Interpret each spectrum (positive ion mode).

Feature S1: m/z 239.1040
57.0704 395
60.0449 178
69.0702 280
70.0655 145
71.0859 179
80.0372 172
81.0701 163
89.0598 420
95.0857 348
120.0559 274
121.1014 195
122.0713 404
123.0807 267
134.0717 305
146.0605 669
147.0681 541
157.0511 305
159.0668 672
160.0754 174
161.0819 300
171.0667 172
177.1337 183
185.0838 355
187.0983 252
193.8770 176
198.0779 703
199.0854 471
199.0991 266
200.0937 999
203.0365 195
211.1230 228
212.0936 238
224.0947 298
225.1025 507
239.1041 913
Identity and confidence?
Precursor loses HCN to 212.0936. Formula candidates: C12H11N6+ (score 0.56, explains 57%). Under C12H11N6+: peaks explained: 212.0936 C11H10N5+, 200.0937 C10H10N5+, 199.0991 C11H11N4+, 198.0779 C10H8N5+, 171.0667 C9H7N4+, 161.0819 C8H9N4+, 159.0668 C8H7N4+, 157.0511 C8H5N4+, 134.0717 C7H8N3+, 122.0713 C6H8N3+, 120.0559 C6H6N3+. RT 7.9 min.

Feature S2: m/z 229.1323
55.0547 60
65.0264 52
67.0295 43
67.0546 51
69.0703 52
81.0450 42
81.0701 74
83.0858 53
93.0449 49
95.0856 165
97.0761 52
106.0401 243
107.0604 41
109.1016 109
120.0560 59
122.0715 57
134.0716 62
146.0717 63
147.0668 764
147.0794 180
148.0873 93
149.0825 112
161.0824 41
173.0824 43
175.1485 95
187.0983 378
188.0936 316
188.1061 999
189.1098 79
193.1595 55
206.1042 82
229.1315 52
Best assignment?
Small ions: 109.1016 C8H13+, 97.0761 C5H9N2+, 95.0856 C7H11+, 83.0858 C6H11+, 81.0701 C6H9+, 69.0703 C5H9+, 67.0546 C5H7+, 55.0547 C4H7+. RT 8.0 min.

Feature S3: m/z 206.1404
56.0500 78 C3H6N+
68.0499 67 C4H6N+
81.0449 87 C4H5N2+
83.0606 105 C4H7N2+
85.0761 69 C4H9N2+
95.0605 211 C5H7N2+
97.0762 113 C5H9N2+
98.0714 123 C4H8N3+
107.0606 71 C6H7N2+ (C4H9N3 lost)
109.0763 72 C6H9N2+ (C4H7N3 lost)
110.0715 124 C5H8N3+ (C5H8N2 lost)
111.0919 86 C6H11N2+ (C4H5N3 lost)
112.0872 114 C5H10N3+ (C5H6N2 lost)
115.9644 280
120.0560 64 C6H6N3+ (C4H10N2 lost)
122.0715 171 C6H8N3+ (C4H8N2 lost)
123.0919 130 C7H11N2+ (C3H5N3 lost)
124.0873 170 C6H10N3+ (C4H6N2 lost)
136.0874 113 C7H10N3+ (C3H6N2 lost)
137.0826 999 C6H9N4+ (C4H7N lost)
138.1029 129 C7H12N3+ (C3H4N2 lost)
148.0872 178 C8H10N3+ (C2H6N2 lost)
150.1029 93 C8H12N3+ (C2H4N2 lost)
151.0980 83 C7H11N4+ (C3H5N lost)
161.0823 298 C8H9N4+ (C2H7N lost)
163.0980 112 C8H11N4+ (C2H5N lost)
164.0936 177 C7H10N5+ (C3H6 lost)
164.1180 104 C9H14N3+ (CH2N2 lost)
165.0773 236
165.1138 215 C8H13N4+ (C2H3N lost)
166.1090 100 C7H12N5+ (C3H4 lost)
179.0931 475
188.1064 93
189.1139 242 C10H13N4+ (NH3 lost)
191.1437 196
206.1404 363 C10H16N5+ (precursor)
Best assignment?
Best ion formula, uncertain: C10H16N5+. RT 8.0 min.

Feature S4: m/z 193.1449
56.0501 106 C3H6N+
59.0610 149 C2H7N2+
67.0296 147 C3H3N2+
68.0499 326 C4H6N+
70.0656 124 C4H8N+
81.0450 88 C4H5N2+
83.0605 181 C4H7N2+
85.0762 128 C4H9N2+
93.0700 191 C7H9+
95.0606 148 C5H7N2+ (C5H10N2 lost)
97.0761 221 C5H9N2+ (C5H8N2 lost)
108.0560 105 C5H6N3+ (C5H11N lost)
109.0765 149 C6H9N2+ (C4H8N2 lost)
110.0715 223 C5H8N3+ (C5H9N lost)
111.0919 190 C6H11N2+ (C4H6N2 lost)
112.0871 277 C5H10N3+ (C5H7N lost)
119.0497 134
122.0717 122 C6H8N3+ (C4H9N lost)
123.0920 97 C7H11N2+ (C3H6N2 lost)
124.0873 185 C6H10N3+ (C4H7N lost)
125.0825 318 C5H9N4+ (C5H8 lost)
134.0719 96 C7H8N3+ (C3H9N lost)
135.1171 999
136.0874 305 C7H10N3+ (C3H7N lost)
146.0970 188
148.0876 122 C8H10N3+ (C2H7N lost)
149.0824 448 C7H9N4+ (C3H8 lost)
150.1029 202 C8H12N3+ (C2H5N lost)
151.0982 370 C7H11N4+ (C3H6 lost)
152.0824 86
152.1189 166 C8H14N3+ (C2H3N lost)
166.0616 104
175.0984 124
176.1190 127 C10H14N3+ (NH3 lost)
177.1136 251
193.1454 173 C10H17N4+ (precursor)
Annotation?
Best ion formula, uncertain: C10H17N4+. The call may need more than this one scan. RT 8.0 min.

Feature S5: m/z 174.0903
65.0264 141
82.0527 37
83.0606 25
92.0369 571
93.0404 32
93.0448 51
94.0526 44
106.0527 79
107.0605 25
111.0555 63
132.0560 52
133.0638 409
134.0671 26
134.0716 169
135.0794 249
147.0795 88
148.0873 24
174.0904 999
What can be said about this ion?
Precursor loses HCN to 147.0795. Small ions: 134.0716 C7H8N3+, 132.0560 C7H6N3+. RT 8.0 min.

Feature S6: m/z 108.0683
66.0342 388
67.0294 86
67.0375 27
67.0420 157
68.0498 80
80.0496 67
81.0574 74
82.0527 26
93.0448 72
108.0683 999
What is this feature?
Precursor loses HCN to 81.0574. Small ions: 93.0448 C5H5N2+, 80.0496 C5H6N+, 68.0498 C4H6N+, 67.0294 C3H3N2+, 66.0342 C4H4N+. RT 8.1 min.

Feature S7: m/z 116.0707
55.0548 93 C4H7+ (CH3NO2 lost)
56.0500 208 C3H6N+ (C2H4O2 lost)
58.0656 202 C3H8N+ (C2H2O2 lost)
59.0609 134
60.0448 140 C2H6NO+ (C3H4O lost)
67.0295 92
70.0655 999 C4H8N+ pyrrolinium (proline/pyrrolidine immonium)
71.0608 147
71.0688 95
72.0447 60 C3H6NO+ (C2H4O lost)
72.0811 764 C4H10N+ (CO2 lost)
73.0399 76
73.0763 440
74.0604 145 C3H8NO+ (C2H2O lost)
75.0107 169
75.0556 128
76.0395 79 C2H6NO2+ (C3H4 lost)
77.0137 123
85.0398 60
86.0966 43
87.0918 84
97.0761 86
98.0602 119 C5H8NO+ (H2O lost)
98.0966 120
99.0918 46
100.0395 43 C4H6NO2+ (CH4 lost)
100.1121 58
116.0708 179 C5H10NO2+ (precursor)
Which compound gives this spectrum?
Likely Proline, O=C(O)C1CCCN1 (C5H9NO2, [M+H]+). RT 8.1 min.
Chance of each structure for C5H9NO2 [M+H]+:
- Proline, O=C(O)C1CCCN1: 70%
- 2-(prop-1-enylamino)acetic acid, CC=CNCC(=O)O: 5%
- something else: 25%

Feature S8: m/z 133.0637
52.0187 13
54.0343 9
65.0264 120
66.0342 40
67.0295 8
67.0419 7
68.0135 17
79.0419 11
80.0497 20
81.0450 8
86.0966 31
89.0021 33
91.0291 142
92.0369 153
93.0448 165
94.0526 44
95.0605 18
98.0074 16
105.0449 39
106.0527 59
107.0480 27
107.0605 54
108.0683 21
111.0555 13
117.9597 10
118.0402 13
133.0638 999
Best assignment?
Precursor loses HCN to 106.0527. Small ions: 118.0402 C6H4N3+, 105.0449 C6H5N2+, 93.0448 C5H5N2+, 91.0291 C5H3N2+, 86.0966 C5H12N+, 66.0342 C4H4N+. Possible markers: 86.0966 (leucine or isoleucine immonium). RT 8.1 min.

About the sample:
Source: Homo sapiens
Mass spectrometer: Q Exactive
Preparation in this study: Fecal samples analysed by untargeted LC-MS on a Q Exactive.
Clinical group: inflammatory bowel disease
Material: feces
Dataset: IBD Stool Samples Metabolomics
